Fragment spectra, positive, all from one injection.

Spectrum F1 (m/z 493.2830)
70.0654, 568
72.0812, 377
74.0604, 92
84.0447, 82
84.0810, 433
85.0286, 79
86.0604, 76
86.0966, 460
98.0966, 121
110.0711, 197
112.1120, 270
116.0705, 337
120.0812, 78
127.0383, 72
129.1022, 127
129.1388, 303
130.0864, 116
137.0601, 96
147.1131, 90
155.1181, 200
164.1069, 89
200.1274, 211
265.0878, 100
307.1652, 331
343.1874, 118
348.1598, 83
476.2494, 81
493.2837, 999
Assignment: [M+H]+ of C28H36N4O4; a weak lead is O=C1C2c3cc(ccc3OC2c2ccc(O)cc2)C2CC(O)=NCCCN1CCCCNCCCN2 or something close to it. This scan alone may not settle the call. (p = 0.50). Retention 85 s.
Ranked candidates for C28H36N4O4 [M+H]+: O=C1C2c3cc(ccc3OC2c2ccc(O)cc2)C2CC(O)=NCCCN1CCCCNCCCN2: 0.30; O=C1CC2NCCCNCCCCN(CCCN1)C(=O)C=Cc1ccc(O)c(c1)Oc1ccc2cc1: 0.07; O=C1CC2NCCCNCCCCN(CCCN1)C(=O)C1c3c(cccc32)OC1c1ccc(O)cc1: 0.04; something else: 0.59
Peak formulas, by exact mass: 493.2837: C28H37N4O4+ (precursor); 348.1598: C22H22NO3+; 343.1874: C19H25N3O3+•; 307.1652: C16H23N2O4+; 265.0878: C20H11N+•; 200.1274: C10H18NO3+; 164.1069: C10H14NO+; 155.1181: C8H15N2O+; 147.1131: C6H15N2O2+; 137.0601: C8H9O2+; 130.0864: C6H12NO2+; 129.1388: C7H17N2+; 129.1022: C6H13N2O+; 127.0383: C6H7O3+; 120.0812: C8H10N+; 116.0705: C5H10NO2+; 112.1120: C7H14N+; 110.0711: C5H8N3+; 98.0966: C6H12N+; 86.0966: C5H12N+; 86.0604: C4H8NO+; 85.0286: C4H5O2+; 84.0810: C5H10N+; 84.0447: C4H6NO+; 74.0604: C3H8NO+; 72.0812: C4H10N+; 70.0654: C4H8N+

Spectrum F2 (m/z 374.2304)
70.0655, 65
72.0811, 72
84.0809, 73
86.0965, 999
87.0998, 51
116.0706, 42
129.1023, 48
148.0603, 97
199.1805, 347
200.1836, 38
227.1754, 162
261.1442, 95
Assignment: [M+H]+ of C17H31N3O6; a weak lead is Ile-Ile-Glu, CCC(C)C(N)C(=O)NC(C(=O)NC(CCC(=O)O)C(=O)O)C(C)CC or something close to it. (p = 0.51). Retention 84 s.
Ranked candidates for C17H31N3O6 [M+H]+: Ile-Ile-Glu, CCC(C)C(N)C(=O)NC(C(=O)NC(CCC(=O)O)C(=O)O)C(C)CC: 0.17; Leu-Leu-Glu, CC(C)CC(N)C(=O)NC(CC(C)C)C(=O)NC(CCC(=O)O)C(=O)O: 0.10; Ile-Leu-Glu, CCC(C)C(N)C(=O)NC(CC(C)C)C(=O)NC(CCC(=O)O)C(=O)O: 0.07; Leu-Ile-Glu, CCC(C)C(NC(=O)C(N)CC(C)C)C(=O)NC(CCC(=O)O)C(=O)O: 0.05; something else: 0.61
Peak formulas, by exact mass: 261.1442: C11H21N2O5+; 227.1754: C12H23N2O2+; 199.1805: C11H23N2O+; 148.0603: C5H10NO4+; 129.1023: C6H13N2O+; 116.0706: C5H10NO2+; 86.0965: C5H12N+; 84.0809: C5H10N+; 72.0811: C4H10N+; 70.0655: C4H8N+

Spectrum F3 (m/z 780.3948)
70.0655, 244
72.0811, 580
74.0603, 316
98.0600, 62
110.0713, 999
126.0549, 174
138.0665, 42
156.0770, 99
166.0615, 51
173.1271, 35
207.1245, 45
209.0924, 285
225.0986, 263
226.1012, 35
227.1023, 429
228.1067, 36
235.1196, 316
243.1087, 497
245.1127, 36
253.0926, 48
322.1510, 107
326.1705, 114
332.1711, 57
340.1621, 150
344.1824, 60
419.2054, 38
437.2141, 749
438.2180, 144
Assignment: By mass alone: 74.0603 C3H8NO+, 72.0811 C4H10N+, 70.0655 C4H8N+. No confident formula. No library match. Retention 86 s.

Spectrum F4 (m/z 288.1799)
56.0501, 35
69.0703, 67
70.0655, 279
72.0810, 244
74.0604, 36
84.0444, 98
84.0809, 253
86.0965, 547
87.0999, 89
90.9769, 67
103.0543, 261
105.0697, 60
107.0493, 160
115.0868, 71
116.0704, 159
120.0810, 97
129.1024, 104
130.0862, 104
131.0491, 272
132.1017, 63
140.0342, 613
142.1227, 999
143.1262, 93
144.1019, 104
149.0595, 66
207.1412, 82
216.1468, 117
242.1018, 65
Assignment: Ion C14H26NO5+, likely [M+H]+ of C14H25NO5; structure open. This scan alone may not settle the call. (p = 0.83). Retention 83 s.
Peak formulas, by exact mass: 149.0595: C9H9O2+; 144.1019: C7H14NO2+; 142.1227: C8H16NO+; 140.0342: C6H6NO3+; 132.1017: C6H14NO2+; 131.0491: C9H7O+; 130.0862: C6H12NO2+; 120.0810: C8H10N+; 116.0704: C5H10NO2+; 107.0493: C7H7O+; 105.0697: C8H9+; 103.0543: C8H7+; 86.0965: C5H12N+; 84.0809: C5H10N+; 84.0444: C4H6NO+; 72.0810: C4H10N+; 70.0655: C4H8N+; 69.0703: C5H9+

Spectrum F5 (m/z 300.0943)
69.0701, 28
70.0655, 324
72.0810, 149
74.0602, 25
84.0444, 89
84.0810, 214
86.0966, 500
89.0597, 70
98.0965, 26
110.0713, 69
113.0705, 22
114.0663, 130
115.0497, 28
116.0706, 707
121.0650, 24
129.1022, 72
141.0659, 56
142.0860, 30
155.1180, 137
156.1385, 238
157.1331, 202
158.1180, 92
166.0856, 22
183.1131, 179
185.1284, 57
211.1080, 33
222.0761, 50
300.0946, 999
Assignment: By mass alone: 141.0659 C6H9N2O2+, 116.0706 C5H10NO2+, 89.0597 C4H9O2+, 86.0966 C5H12N+, 84.0810 C5H10N+, 84.0444 C4H6NO+, 72.0810 C4H10N+, 70.0655 C4H8N+. No confident formula. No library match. Retention 85 s.

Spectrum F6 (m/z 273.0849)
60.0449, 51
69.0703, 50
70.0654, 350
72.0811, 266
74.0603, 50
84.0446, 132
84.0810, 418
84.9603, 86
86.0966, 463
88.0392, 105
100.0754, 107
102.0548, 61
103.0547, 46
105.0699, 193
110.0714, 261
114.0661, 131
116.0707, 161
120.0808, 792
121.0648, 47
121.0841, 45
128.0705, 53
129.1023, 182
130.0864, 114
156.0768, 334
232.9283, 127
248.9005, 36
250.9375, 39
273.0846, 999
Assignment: Ion formula probably C12H14N2NaO4+. Another ion of the same compound would help confirm this. (p = 0.63). Retention 85 s.
Peak formulas, by exact mass: 273.0846: C12H14N2NaO4+ (precursor); 130.0864: C6H12NO2+; 128.0705: C6H10NO2+; 121.0648: C8H9O+; 120.0808: C8H10N+; 116.0707: C5H10NO2+; 105.0699: C8H9+; 103.0547: C8H7+; 102.0548: C4H8NO2+; 100.0754: C5H10NO+; 88.0392: C3H6NO2+; 84.0810: C5H10N+; 84.0446: C4H6NO+; 74.0603: C3H8NO+; 72.0811: C4H10N+; 70.0654: C4H8N+; 69.0703: C5H9+; 60.0449: C2H6NO+

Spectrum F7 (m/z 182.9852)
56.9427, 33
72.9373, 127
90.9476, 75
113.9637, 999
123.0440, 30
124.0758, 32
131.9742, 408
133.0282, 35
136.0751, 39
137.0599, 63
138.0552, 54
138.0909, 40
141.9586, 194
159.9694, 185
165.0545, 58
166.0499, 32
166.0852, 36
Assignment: Reads as inorganic or metal-containing ion. (p = 0.80). Retention 82 s.

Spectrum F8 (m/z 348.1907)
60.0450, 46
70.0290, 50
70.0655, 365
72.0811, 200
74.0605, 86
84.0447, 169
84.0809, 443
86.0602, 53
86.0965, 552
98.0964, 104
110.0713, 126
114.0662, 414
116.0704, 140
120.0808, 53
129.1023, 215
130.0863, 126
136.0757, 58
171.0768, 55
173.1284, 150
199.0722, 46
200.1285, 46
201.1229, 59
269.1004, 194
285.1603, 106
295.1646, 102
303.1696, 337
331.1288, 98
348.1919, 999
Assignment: Ion formula probably C18H26N3O4+. Another ion of the same compound would help confirm this. (p = 0.73). Retention 85 s.
Peak formulas, by exact mass: 348.1919: C18H26N3O4+ (precursor); 303.1696: C17H23N2O3+ (loss of CH3NO); 295.1646: C15H23N2O4+ (loss of C3H3N); 285.1603: C17H21N2O2+ (loss of CH5NO2); 201.1229: C9H17N2O3+; 200.1285: C10H18NO3+; 199.0722: C8H11N2O4+; 173.1284: C8H17N2O2+; 171.0768: C7H11N2O3+; 136.0757: C8H10NO+; 130.0863: C6H12NO2+; 129.1023: C6H13N2O+; 120.0808: C8H10N+; 116.0704: C5H10NO2+; 114.0662: C4H8N3O+; 110.0713: C5H8N3+; 98.0964: C6H12N+; 86.0965: C5H12N+; 86.0602: C4H8NO+; 84.0809: C5H10N+; 84.0447: C4H6NO+; 74.0605: C3H8NO+; 72.0811: C4H10N+; 70.0655: C4H8N+; 70.0290: C3H4NO+; 60.0450: C2H6NO+

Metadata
Organism or sample type: Mus musculus
Mass spectrometer: Q Exactive
Study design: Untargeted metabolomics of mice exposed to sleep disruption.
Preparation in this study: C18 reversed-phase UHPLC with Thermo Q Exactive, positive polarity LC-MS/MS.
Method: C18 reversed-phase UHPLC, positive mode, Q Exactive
Strain: C57BL/6N
Treatment: sleep disruption (group not specified)
Title: ONR MouseStudy
Keywords: Sleep disruption
